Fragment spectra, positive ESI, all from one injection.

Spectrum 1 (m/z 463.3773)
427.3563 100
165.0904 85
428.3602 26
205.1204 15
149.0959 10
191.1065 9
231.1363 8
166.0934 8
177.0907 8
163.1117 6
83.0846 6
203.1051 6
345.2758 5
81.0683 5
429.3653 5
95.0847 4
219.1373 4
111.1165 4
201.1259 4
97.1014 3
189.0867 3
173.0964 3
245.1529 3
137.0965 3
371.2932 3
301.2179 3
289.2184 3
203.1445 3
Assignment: Peaks explained: 427.3563 C29H47O2+, 231.1363 C15H19O2+, 191.1065 C12H15O2+, 177.0907 C11H13O2+, 165.0904 C10H13O2+, 149.0959 C10H13O+. Tentatively Cc1c(C)c2c(c(C)c1O)CCC(C)(CCCC(C)CCCC(C)(O)CCCC(C)(C)O)O2 or a related isomer (C29H50O4, [M+H]+). Likely class: Prenol lipids. Confidence 0.51. Observed at 6.0 min.
Structure candidates for C29H50O4 [M+H]+, most likely first: Cc1c(C)c2c(c(C)c1O)CCC(C)(CCCC(C)CCCC(C)(O)CCCC(C)(C)O)O2 (0.29) | CC1=C(C)C(=O)C(CCC(C)(O)CCCC(C)CCCC(C)CCCC(C)(C)O)=C(C)C1=O (0.10) | Cc1c(C)c2c(c(C)c1O)CCC(C)(CCCC(C)CC(O)CC(C)CCCC(C)(C)O)O2 (0.09) | Cc1c(C)c2c(c(C)c1O)CC(O)C(C)(CCCC(C)CCCC(C)CCCC(C)CO)O2 (in silico) (0.04) | other (0.48)

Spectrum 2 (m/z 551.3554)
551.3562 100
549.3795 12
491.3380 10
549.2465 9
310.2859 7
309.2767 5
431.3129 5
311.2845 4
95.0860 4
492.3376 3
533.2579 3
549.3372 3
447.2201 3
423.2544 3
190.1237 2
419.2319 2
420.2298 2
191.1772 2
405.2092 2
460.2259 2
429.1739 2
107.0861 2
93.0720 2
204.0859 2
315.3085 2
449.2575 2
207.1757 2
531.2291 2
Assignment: Main product ions: 107.0861 C8H11+, 95.0860 C7H11+. Ion formula probably C29H52NaO8+. Observed at 6.0 min.

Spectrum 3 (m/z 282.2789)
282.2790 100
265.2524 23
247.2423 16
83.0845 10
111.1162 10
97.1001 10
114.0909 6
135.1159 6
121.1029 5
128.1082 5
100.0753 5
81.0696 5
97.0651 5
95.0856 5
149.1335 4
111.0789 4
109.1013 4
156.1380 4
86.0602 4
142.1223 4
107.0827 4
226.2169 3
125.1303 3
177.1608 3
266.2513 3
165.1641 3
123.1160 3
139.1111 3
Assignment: Main product ions: 265.2524 C18H33O+, 247.2423 C18H31+, 111.1162 C8H15+, 83.0845 C6H11+. Tentatively the lipid FA 18:1 amide (C18H35NO, [M+H]+). Confidence 0.51. Observed at 5.9 min.

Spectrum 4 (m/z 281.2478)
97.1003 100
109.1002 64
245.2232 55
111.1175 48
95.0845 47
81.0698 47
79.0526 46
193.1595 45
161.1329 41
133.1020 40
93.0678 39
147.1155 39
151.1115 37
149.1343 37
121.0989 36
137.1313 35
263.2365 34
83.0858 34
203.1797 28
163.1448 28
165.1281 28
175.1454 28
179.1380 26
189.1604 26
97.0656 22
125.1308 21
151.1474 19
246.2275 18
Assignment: Ion formula C18H33O2+; adduct and structure open. Observed at 6.2 min.

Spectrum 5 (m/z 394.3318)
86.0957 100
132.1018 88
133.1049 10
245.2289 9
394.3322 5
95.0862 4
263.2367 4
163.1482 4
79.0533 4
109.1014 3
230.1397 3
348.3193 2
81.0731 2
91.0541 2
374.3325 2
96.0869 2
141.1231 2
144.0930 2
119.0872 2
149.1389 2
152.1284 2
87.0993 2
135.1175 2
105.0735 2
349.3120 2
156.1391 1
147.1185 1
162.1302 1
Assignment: Tentatively the lipid FA 18:2 amide of leucine (C24H43NO3, [M+H]+). Confidence 0.64. Observed at 5.9 min.

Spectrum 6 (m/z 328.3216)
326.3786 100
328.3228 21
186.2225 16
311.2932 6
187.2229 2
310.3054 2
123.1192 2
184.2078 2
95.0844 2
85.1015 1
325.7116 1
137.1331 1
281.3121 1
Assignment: Ion formula probably C20H42NO2+. Much of the strong signal is not assigned to this ion. Observed at 6.1 min.

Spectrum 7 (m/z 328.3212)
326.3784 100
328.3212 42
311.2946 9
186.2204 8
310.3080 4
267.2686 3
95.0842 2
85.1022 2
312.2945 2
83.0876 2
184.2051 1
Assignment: Assigned ions: 311.2946 C20H39O2+, 186.2204 C12H28N+. Ion formula probably C20H42NO2+. Much of the strong signal is not assigned to this ion. Observed at 6.1 min.

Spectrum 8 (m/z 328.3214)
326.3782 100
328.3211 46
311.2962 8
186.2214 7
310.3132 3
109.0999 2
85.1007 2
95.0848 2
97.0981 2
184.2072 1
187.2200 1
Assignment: Ion formula probably C20H42NO2+. Much of the strong signal is not assigned to this ion. Observed at 6.1 min.

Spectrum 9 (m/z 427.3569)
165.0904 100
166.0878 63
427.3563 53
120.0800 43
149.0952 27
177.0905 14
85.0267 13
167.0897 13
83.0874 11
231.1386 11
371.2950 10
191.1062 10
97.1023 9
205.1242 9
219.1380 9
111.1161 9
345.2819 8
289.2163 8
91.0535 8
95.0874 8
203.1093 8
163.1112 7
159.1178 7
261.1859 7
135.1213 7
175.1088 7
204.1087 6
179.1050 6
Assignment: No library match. No confident formula. Small ions: 163.1112 C11H15O+, 120.0800 C8H10N+, 111.1161 C8H15+, 91.0535 C7H7+. Observed at 6.0 min.

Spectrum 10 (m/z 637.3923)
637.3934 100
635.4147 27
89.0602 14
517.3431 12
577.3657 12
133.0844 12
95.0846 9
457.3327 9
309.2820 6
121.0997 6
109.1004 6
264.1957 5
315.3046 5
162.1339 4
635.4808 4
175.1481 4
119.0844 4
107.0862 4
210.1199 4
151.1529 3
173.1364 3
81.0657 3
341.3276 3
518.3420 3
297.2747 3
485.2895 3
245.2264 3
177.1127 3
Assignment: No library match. No confident formula. Small ions: 119.0844 C9H11+, 109.1004 C8H13+, 95.0846 C7H11+, 89.0602 C4H9O2+. Observed at 6.0 min.

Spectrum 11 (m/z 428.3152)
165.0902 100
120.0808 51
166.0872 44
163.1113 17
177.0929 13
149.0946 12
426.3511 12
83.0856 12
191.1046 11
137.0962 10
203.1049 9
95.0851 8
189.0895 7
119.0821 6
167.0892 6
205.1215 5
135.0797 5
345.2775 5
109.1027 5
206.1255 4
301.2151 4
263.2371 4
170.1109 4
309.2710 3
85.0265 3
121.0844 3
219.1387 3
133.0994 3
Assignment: Tentatively the lipid FA 18:2 amide of phenylalanine (C27H41NO3, [M+H]+). Confidence 0.61. Observed at 6.0 min.

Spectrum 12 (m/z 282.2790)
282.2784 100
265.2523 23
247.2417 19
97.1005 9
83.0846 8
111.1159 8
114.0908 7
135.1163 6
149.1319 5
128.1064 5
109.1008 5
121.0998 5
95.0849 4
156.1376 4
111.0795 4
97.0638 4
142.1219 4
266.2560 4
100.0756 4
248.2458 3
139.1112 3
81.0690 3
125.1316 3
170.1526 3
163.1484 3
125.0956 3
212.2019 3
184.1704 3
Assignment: Tentatively the lipid FA 18:1 amide (C18H35NO, [M+H]+). Confidence 0.51. Observed at 6.0 min.

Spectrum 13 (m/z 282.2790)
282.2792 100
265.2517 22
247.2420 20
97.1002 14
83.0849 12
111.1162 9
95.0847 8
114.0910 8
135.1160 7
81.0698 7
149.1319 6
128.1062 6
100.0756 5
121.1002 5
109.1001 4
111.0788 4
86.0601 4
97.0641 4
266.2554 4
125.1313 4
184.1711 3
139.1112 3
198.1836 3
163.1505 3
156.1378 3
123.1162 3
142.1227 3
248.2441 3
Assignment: Tentatively the lipid FA 18:1 amide (C18H35NO, [M+H]+). Confidence 0.52. Observed at 6.0 min.

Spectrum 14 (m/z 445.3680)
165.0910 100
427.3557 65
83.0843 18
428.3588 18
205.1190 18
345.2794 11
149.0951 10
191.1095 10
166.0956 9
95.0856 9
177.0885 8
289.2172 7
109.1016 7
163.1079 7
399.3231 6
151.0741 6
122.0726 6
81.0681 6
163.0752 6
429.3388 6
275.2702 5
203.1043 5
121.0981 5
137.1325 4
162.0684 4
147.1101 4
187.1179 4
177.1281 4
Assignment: Ion C29H49O3+, likely [M+H]+ of C29H48O3; structure open. Likely class: Prenol lipids. Confidence 0.81. Observed at 6.0 min.
Structure candidates for C29H48O3 [M+H]+, most likely first: Cc1c(C)c2c(c(C)c1O)CC(=O)C(C)(CCCC(C)CCCC(C)CCCC(C)C)O2 (0.04) | Cc1c(C)c2c(c(C)c1O)CCC(C)(CCCC(C)CCCC(C)CCCC(C)C=O)O2 (in silico) (0.03) | Cc1c(C)c2c(c(C)c1O)CCC(C)(CCCC(C)CCCC(C)CCCC1(C)CO1)O2 (in silico) (0.03) | other (0.90)

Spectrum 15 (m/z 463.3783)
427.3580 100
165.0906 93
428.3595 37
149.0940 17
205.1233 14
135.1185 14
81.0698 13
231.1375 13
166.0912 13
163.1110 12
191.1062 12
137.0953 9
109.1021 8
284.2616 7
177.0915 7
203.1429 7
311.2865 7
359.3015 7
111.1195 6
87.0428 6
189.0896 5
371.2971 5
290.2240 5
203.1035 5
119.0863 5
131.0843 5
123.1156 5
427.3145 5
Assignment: Ion C29H51O4+, likely [M+H]+ of C29H50O4; structure open. Likely class: Prenol lipids. This scan alone may not settle the call. Confidence 0.87. Observed at 6.0 min.
Structure candidates for C29H50O4 [M+H]+, most likely first: Cc1c(C)c2c(c(C)c1O)CCC(C)(CCCC(C)CCCC(C)(O)CCCC(C)(C)O)O2 (0.09) | Cc1c(C)c2c(c(C)c1O)CC(OO)C(C)(CCCC(C)CCCC(C)CCCC(C)C)O2 (0.03) | other (0.88)

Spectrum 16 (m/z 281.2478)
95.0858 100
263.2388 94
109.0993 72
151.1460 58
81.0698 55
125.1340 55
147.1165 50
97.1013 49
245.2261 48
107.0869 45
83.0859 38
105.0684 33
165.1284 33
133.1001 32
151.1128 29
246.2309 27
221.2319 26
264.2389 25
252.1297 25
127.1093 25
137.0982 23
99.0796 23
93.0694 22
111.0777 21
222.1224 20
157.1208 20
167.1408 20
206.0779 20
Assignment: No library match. No confident formula. Precursor loses 2 H2O to 245.2261. Small ions: 97.1013 C7H13+, 95.0858 C7H11+, 93.0694 C7H9+, 83.0859 C6H11+, 81.0698 C6H9+. Observed at 6.1 min.

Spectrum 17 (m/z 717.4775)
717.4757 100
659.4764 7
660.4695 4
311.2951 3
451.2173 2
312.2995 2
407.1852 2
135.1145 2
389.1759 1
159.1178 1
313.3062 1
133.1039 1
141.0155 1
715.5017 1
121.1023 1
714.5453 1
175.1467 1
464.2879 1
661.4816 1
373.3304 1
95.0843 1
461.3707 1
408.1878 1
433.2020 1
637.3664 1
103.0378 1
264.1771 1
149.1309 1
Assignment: Ion formula probably C36H70NaO12+. This scan alone may not settle the call. Observed at 6.3 min.

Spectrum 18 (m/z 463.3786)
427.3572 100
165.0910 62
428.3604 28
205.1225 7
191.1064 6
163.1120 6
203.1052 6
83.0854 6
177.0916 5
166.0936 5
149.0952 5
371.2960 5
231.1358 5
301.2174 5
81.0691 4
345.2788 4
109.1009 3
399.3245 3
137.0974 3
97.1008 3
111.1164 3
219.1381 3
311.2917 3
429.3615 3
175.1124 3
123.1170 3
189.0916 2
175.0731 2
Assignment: Tentatively Cc1c(C)c2c(c(C)c1O)CCC(C)(CCCC(C)CCCC(C)(O)CCCC(C)(C)O)O2 or a related isomer (C29H50O4, [M+H]+). Likely class: Prenol lipids. Confidence 0.51. Observed at 6.0 min.
Structure candidates for C29H50O4 [M+H]+, most likely first: Cc1c(C)c2c(c(C)c1O)CCC(C)(CCCC(C)CCCC(C)(O)CCCC(C)(C)O)O2 (0.29) | CC1=C(C)C(=O)C(CCC(C)(O)CCCC(C)CCCC(C)CCCC(C)(C)O)=C(C)C1=O (0.10) | Cc1c(C)c2c(c(C)c1O)CCC(C)(CCCC(C)CC(O)CC(C)CCCC(C)(C)O)O2 (0.09) | Cc1c(C)c2c(c(C)c1O)CC(O)C(C)(CCCC(C)CCCC(C)CCCC(C)CO)O2 (in silico) (0.04) | other (0.48)

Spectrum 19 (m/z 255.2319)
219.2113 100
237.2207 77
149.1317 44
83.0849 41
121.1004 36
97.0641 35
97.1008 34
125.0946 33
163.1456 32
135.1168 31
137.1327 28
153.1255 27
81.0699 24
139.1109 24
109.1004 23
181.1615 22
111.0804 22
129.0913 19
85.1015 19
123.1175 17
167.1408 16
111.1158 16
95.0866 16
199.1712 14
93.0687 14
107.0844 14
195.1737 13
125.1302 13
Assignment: Fragments: 237.2207 C16H29O+, 83.0849 C6H11+. Ion formula C16H31O2+; adduct and structure open. Confidence 1.00. Observed at 6.0 min.

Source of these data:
Organism: Homo sapiens
Acquired on: maXis
Treatment: diet with more than 30 types of plants
Method: maXis QTOF LC-MS
Project: American Gut Project - Subset of High vs Low Plant Eaters - MZmine Processing for FBMN
